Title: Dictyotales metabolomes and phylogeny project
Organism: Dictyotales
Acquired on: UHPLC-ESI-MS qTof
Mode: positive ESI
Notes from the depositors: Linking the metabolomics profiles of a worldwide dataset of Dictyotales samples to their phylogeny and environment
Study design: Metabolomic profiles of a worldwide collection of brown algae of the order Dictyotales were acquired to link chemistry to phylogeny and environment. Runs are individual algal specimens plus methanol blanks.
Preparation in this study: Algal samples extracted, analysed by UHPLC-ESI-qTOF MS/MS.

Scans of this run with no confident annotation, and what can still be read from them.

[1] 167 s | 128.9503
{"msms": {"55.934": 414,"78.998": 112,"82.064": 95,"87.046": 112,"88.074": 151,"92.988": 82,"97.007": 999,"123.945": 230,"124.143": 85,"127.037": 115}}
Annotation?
Best ion formula, uncertain: C2H3Cl2O2+. Much of the strong signal is not assigned to this ion.

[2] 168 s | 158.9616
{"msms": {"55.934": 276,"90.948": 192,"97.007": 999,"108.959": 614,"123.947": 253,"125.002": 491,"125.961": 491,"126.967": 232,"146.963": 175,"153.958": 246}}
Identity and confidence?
Likely inorganic or metal-containing ion.

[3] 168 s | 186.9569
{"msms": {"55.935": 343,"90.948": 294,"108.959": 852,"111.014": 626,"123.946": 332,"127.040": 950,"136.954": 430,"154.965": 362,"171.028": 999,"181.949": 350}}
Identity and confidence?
Likely inorganic or metal-containing ion. This scan alone may not settle the call.

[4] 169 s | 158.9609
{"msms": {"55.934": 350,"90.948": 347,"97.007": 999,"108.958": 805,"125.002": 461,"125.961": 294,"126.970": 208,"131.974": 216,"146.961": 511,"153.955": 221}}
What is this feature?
Likely inorganic or metal-containing ion.

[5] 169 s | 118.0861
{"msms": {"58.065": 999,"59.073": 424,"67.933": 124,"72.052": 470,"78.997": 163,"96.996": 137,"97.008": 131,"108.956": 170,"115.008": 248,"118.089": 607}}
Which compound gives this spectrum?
The ion is C5H12NO2+.

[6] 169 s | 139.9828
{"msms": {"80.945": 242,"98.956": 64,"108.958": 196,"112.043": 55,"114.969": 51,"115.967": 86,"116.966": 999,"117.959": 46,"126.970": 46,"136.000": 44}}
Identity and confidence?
Likely inorganic or metal-containing ion. This scan alone may not settle the call.

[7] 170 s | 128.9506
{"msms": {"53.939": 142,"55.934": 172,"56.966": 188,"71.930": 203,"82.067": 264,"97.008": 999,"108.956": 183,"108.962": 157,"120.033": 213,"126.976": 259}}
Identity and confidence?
Best ion formula, uncertain: C2H3Cl2O2+. This scan alone may not settle the call. Much of the strong signal is not assigned to this ion.

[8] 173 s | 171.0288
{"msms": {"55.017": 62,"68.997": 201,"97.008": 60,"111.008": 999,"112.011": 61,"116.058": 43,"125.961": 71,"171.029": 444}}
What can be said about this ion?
Likely formula C7H6O5 ([M+H]+, ion C7H7O5+).
Possible structures for C7H6O5 [M+H]+ (probability): COC(=O)c1cc(O)cc(=O)o1 (in silico): 12%; methyl 3-hydroxy-4-oxopyran-2-carboxylate, COC(=O)c1occc(=O)c1O: 8%; not listed: 80%
Fragment ions: 55.017 C3H3O+; 68.997 C3HO2+; 111.008 C5H3O3+ (C2H4O2 lost); 171.029 C7H7O5+ precursor

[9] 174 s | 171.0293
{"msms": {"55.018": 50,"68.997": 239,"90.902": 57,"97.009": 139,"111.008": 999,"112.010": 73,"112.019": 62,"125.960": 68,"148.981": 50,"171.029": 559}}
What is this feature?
Likely formula C7H6O5 ([M+H]+, ion C7H7O5+).
Possible structures for C7H6O5 [M+H]+ (probability): COC(=O)c1cc(O)cc(=O)o1 (in silico): 12%; methyl 3-hydroxy-4-oxopyran-2-carboxylate, COC(=O)c1occc(=O)c1O: 8%; not listed: 80%
Fragment ions: 55.018 C3H3O+; 68.997 C3HO2+; 111.008 C5H3O3+ (C2H4O2 lost); 171.029 C7H7O5+ precursor

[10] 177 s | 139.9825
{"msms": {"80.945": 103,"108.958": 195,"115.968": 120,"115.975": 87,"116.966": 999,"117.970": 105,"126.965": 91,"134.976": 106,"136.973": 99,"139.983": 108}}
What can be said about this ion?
Likely inorganic or metal-containing ion. This scan alone may not settle the call.

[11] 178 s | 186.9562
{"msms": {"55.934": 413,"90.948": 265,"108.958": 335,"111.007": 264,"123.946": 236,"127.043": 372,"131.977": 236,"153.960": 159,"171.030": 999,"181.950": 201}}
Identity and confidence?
Likely inorganic or metal-containing ion.

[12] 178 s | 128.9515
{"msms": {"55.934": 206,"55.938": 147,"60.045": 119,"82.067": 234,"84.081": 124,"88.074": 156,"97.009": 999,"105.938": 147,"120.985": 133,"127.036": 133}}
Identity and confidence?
Formula: undetermined. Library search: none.

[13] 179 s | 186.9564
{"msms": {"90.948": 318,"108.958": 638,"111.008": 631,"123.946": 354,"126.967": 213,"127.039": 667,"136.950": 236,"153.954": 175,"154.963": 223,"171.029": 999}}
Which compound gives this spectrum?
Likely inorganic or metal-containing ion. This scan alone may not settle the call.

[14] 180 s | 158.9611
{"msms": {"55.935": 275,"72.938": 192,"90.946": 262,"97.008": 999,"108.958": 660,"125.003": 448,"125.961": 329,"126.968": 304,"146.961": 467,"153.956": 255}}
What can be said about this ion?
Likely inorganic or metal-containing ion.

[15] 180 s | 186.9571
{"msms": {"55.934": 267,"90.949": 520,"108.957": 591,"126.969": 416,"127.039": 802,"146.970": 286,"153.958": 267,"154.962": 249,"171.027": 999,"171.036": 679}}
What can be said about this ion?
Likely inorganic or metal-containing ion. This scan alone may not settle the call.

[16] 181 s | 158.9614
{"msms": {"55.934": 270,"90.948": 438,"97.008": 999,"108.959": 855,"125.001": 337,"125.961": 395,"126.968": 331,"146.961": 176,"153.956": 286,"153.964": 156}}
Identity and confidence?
Likely inorganic or metal-containing ion.

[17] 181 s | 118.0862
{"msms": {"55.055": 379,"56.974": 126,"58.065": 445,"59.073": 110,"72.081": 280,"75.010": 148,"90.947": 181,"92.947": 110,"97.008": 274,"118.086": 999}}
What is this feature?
The ion is C5H12NO2+.

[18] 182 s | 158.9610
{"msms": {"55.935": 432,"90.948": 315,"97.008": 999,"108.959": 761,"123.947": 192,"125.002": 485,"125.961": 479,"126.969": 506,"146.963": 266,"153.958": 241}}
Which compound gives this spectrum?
Likely inorganic or metal-containing ion.

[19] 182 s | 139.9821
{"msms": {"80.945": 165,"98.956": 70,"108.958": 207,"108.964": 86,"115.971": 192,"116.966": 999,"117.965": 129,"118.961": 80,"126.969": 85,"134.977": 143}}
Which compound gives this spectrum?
Likely inorganic or metal-containing ion. This scan alone may not settle the call.

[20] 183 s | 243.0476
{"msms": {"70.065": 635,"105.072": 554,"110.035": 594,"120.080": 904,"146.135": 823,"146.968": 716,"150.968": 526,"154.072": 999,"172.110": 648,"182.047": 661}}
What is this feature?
Formula: undetermined. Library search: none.

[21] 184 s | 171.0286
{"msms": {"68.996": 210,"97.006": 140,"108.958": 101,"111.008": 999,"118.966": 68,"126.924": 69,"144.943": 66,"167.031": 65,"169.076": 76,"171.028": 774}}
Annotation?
Likely formula C7H6O5 ([M+H]+, ion C7H7O5+).
Fragment ions: 68.996 C3HO2+; 111.008 C5H3O3+ (C2H4O2 lost); 171.028 C7H7O5+ precursor

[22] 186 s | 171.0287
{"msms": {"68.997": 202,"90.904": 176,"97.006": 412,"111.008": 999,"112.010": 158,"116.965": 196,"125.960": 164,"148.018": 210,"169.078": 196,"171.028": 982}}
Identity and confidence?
Best ion formula, uncertain: C7H7O5+. Much of the strong signal is not assigned to this ion.

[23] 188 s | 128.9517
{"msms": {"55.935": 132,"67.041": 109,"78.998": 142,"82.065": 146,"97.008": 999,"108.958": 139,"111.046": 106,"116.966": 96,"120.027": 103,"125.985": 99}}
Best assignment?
Formula: undetermined. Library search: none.

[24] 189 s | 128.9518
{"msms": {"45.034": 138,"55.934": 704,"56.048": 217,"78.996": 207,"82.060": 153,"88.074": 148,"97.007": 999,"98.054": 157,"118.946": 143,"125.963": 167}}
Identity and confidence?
Formula: undetermined. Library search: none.

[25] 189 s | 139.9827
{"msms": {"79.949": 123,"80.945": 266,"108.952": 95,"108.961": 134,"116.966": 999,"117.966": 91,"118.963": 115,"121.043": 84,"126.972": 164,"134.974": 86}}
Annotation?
Likely inorganic or metal-containing ion.

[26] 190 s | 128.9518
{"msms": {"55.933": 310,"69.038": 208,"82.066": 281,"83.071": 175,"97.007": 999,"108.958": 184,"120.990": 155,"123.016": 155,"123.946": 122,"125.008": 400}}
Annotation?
Formula: undetermined. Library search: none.

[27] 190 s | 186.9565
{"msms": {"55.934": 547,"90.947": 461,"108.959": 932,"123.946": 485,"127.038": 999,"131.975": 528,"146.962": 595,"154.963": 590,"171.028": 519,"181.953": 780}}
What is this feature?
Likely inorganic or metal-containing ion. This scan alone may not settle the call.

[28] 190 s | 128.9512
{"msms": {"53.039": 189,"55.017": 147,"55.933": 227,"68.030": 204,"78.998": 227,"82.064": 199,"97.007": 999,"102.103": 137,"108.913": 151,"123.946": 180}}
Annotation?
Best ion formula, uncertain: C2H3Cl2O2+. This scan alone may not settle the call. Much of the strong signal is not assigned to this ion.

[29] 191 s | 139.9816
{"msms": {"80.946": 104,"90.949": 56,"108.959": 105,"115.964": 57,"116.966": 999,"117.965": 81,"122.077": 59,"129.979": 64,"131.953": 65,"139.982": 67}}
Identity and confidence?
Likely inorganic or metal-containing ion. This scan alone may not settle the call.

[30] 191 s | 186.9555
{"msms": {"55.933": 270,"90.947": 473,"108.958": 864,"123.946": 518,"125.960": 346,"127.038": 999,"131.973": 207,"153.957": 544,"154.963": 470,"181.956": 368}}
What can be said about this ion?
Likely inorganic or metal-containing ion.

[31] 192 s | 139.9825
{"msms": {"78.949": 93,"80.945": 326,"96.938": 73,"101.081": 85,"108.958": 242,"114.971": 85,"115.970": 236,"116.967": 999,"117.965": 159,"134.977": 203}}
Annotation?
Likely inorganic or metal-containing ion. This scan alone may not settle the call.

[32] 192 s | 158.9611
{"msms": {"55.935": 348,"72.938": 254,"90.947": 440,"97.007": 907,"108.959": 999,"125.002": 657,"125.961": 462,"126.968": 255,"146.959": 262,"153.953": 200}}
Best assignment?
Likely inorganic or metal-containing ion.

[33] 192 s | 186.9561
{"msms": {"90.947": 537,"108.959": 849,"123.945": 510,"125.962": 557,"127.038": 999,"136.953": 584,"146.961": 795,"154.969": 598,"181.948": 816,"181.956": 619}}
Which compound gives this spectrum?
Likely inorganic or metal-containing ion. This scan alone may not settle the call.

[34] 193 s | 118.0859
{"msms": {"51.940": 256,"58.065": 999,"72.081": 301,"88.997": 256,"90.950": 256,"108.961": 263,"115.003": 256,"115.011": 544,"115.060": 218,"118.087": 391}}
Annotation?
The ion is C5H12NO2+. Much of the strong signal is not assigned to this ion.
